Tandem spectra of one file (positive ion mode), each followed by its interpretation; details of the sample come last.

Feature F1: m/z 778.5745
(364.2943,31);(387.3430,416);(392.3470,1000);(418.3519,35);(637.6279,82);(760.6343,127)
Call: Composition C45H81NO7P+; not identified further. A better scan would help confirm this. Elutes at 59.6 min.

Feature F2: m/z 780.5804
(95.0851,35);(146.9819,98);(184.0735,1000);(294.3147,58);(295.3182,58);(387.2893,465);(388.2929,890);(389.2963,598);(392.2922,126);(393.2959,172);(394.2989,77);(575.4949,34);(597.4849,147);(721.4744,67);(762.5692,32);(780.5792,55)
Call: Ion formula probably C45H81NO7P+. What was isolated is the M+2 isotope of that ion. Elutes at 59.7 min.

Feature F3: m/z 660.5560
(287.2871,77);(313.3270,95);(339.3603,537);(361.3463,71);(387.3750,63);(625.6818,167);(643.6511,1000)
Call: Composition C41H74NO5+; not identified further. A better scan would help confirm this. Some main peaks are unassigned, so the spectrum may be mixed. Elutes at 59.9 min.

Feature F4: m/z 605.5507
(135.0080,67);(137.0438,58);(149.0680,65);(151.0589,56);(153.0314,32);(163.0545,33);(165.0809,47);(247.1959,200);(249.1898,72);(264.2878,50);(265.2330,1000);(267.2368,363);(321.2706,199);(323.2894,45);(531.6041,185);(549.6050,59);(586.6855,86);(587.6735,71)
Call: Composition C39H73O4+; not identified further. A better scan would help confirm this. Elutes at 60.0 min.

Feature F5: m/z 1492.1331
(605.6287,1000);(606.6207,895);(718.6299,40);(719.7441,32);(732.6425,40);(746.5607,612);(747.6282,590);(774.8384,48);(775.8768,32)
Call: Composition C82H161N2O16P2+; not identified further. This ion alone may not settle the call. Some main peaks are unassigned, so the spectrum may be mixed. Elutes at 60.2 min.

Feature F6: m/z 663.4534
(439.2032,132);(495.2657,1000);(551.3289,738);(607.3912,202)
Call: Likely Tris(2,4-di-tert-butylphenyl)phosphate, CC(C)(C)c1ccc(OP(=O)(Oc2ccc(C(C)(C)C)cc2C(C)(C)C)Oc2ccc(C(C)(C)C)cc2C(C)(C)C)c(C(C)(C)C)c1 (C42H63O4P, [M+H]+). Class: Organic phosphoric acids and derivatives. Elutes at 60.3 min.
Possible structures for C42H63O4P [M+H]+ (probability): Tris(2,4-di-tert-butylphenyl)phosphate, CC(C)(C)c1ccc(OP(=O)(Oc2ccc(C(C)(C)C)cc2C(C)(C)C)Oc2ccc(C(C)(C)C)cc2C(C)(C)C)c(C(C)(C)C)c1: 80% | tris(3,5-ditert-butylphenyl) phosphate, CC(C)(C)c1cc(OP(=O)(Oc2cc(C(C)(C)C)cc(C(C)(C)C)c2)Oc2cc(C(C)(C)C)cc(C(C)(C)C)c2)cc(C(C)(C)C)c1: 4% | something else: 16%
Peaks: m/z 439.2032 C26H32O4P+ | m/z 495.2657 C30H40O4P+ | m/z 551.3289 C34H48O4P+ | m/z 607.3912 C38H56O4P+ loss of C4H8

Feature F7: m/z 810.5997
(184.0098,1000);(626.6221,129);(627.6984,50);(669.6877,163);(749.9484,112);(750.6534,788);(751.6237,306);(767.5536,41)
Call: Ion formula probably C46H85NO8P+. Some main peaks are unassigned, so the spectrum may be mixed. Elutes at 60.4 min.

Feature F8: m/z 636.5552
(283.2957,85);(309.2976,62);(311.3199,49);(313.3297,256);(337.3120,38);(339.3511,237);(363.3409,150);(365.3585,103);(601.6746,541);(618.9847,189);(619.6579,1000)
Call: Composition C39H74NO5+; not identified further. A better scan would help confirm this. Some main peaks are unassigned, so the spectrum may be mixed. Elutes at 60.7 min.

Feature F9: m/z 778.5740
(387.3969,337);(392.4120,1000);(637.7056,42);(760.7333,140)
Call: Composition C45H81NO7P+; not identified further. A better scan would help confirm this. Some main peaks are unassigned, so the spectrum may be mixed. Elutes at 60.8 min.

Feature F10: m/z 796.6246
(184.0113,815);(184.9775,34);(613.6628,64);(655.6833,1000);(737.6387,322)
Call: Ion formula probably C46H87NO7P+. A better scan would help confirm this. Some main peaks are unassigned, so the spectrum may be mixed. Elutes at 60.8 min.

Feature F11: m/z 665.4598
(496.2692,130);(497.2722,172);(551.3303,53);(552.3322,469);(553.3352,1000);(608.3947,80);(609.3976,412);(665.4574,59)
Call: Ion formula probably C42H64O4P+. What was isolated is the M+2 isotope of that ion. Elutes at 60.8 min.

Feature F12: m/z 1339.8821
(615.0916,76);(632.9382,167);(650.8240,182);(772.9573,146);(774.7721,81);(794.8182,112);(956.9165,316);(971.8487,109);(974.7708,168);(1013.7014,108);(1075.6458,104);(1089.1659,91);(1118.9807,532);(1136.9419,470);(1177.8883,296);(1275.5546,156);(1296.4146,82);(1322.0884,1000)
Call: Ion formula probably C68H127N2O23+. This ion alone may not settle the call. Some main peaks are unassigned, so the spectrum may be mixed. Elutes at 61.1 min.

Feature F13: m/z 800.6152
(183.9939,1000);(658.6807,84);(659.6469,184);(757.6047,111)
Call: Ion formula probably C45H87NO8P+. A better scan would help confirm this. Elutes at 61.1 min.

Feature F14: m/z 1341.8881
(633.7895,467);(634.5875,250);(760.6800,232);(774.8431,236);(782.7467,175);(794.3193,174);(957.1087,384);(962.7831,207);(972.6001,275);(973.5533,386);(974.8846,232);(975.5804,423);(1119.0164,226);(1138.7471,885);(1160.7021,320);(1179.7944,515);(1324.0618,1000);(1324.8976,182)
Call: Ion formula probably C67H122KN12O13+. Elutes at 61.1 min.

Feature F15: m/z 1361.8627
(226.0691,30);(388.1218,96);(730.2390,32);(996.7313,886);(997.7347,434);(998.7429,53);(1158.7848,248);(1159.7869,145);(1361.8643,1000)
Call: C68H126N2NaO23+; most likely C68H126N2O23 as [M+Na]+. No structure assigned. Elutes at 61.1 min.
Possible structures for C68H126N2O23 [M+Na]+ (probability): Gb4Cer d18:1/24:0, CCCCCCCCCCCCCC=CC(O)C(COC1OC(CO)C(OC2OC(CO)C(OC3OC(CO)C(O)C(OC4OC(CO)C(O)C(O)C4NC(C)=O)C3O)C(O)C2O)C(O)C1O)NC(=O)CCCCCCCCCCCCCCCCCCCCCCC: 12% | something else: 88%
Peaks: m/z 388.1218 C14H23NNaO10+ | m/z 1158.7848 C60H113NNaO18+ | m/z 1361.8643 precursor

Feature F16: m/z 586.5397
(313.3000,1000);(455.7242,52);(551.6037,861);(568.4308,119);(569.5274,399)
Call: Ion formula probably C35H72NO5+. A better scan would help confirm this. Some main peaks are unassigned, so the spectrum may be mixed. Elutes at 61.5 min.

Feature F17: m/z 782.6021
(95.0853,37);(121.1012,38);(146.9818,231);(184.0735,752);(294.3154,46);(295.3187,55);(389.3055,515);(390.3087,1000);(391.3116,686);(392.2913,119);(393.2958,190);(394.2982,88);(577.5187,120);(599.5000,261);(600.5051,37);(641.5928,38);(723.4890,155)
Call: Ion formula probably C45H85NO7P+. A better scan would help confirm this. Elutes at 61.5 min.
Peaks: m/z 184.0735 C5H15NO4P+ | m/z 294.3154 C20H40N+ | m/z 389.3055 C25H41O3+ | m/z 392.2913 C20H43NO4P+ | m/z 577.5187 C37H69O4+

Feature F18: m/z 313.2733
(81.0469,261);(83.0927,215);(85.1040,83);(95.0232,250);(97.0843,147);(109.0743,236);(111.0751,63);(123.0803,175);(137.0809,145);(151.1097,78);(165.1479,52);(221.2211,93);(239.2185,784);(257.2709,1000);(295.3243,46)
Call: Ion formula probably C19H37O3+. A better scan would help confirm this. Some main peaks are unassigned, so the spectrum may be mixed. Elutes at 61.6 min.

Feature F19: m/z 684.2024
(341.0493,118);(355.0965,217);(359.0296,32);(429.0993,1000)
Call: Reads as siloxane background ion. A better scan would help confirm this. Elutes at 61.6 min.

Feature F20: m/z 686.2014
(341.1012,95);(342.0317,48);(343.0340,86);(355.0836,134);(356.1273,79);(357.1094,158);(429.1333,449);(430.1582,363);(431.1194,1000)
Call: Reads as siloxane background ion. A better scan would help confirm this. Elutes at 61.6 min.

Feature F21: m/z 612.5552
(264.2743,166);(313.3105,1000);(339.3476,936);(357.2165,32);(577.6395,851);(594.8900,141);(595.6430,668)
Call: Ion formula probably C37H74NO5+. Elutes at 61.7 min.

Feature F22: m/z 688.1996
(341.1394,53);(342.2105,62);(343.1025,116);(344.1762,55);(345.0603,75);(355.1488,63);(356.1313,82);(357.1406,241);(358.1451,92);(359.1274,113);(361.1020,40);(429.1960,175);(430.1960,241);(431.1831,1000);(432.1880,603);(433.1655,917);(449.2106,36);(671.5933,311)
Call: Candidate ion formulas, none certain: C29H39NO16P+ 0.12. Elutes at 61.8 min.

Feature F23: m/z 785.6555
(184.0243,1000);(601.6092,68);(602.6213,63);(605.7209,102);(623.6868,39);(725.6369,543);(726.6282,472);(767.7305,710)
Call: Ion formula probably C45H90N2O6P+. A better scan would help confirm this. Elutes at 61.8 min.

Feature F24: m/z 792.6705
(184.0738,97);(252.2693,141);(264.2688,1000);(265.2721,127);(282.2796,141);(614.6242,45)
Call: A weak lead: HexCer 42:2;O2, C48H91NO8, [M+H-H2O]+. Elutes at 61.8 min.
Peaks: m/z 252.2693 C17H34N+ | m/z 264.2688 C18H34N+ | m/z 282.2796 C18H36NO+ | m/z 614.6242 C42H80NO+

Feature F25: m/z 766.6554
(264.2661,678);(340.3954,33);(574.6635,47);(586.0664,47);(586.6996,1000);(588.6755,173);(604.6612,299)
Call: Ion formula probably C46H88NO7+. Some main peaks are unassigned, so the spectrum may be mixed. Elutes at 61.9 min.

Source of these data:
Sample origin: Homo sapiens
Instrument: LTQ Orbitrap Velos
Study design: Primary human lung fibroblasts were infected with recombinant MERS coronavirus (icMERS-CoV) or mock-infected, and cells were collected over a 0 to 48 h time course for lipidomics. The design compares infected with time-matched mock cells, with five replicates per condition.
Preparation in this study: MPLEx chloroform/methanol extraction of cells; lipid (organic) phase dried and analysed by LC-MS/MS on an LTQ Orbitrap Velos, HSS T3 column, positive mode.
Time: 36 h
Treatment: mock infection (no virus)
Method: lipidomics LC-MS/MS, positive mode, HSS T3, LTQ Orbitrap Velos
Material: primary lung fibroblasts
Study: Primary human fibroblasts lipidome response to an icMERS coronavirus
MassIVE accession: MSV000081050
